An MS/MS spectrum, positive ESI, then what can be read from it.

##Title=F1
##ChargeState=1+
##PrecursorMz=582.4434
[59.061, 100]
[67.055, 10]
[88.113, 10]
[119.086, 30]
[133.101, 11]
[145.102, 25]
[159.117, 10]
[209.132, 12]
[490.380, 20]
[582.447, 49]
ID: By mass alone: 159.117 C12H15+, 145.102 C11H13+, 133.101 C10H13+, 119.086 C9H11+, 88.113 C5H14N+, 67.055 C5H7+, 59.061 C2H7N2+. No formula scored well. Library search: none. Elutes at 333 s.

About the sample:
Species: Homo sapiens
Study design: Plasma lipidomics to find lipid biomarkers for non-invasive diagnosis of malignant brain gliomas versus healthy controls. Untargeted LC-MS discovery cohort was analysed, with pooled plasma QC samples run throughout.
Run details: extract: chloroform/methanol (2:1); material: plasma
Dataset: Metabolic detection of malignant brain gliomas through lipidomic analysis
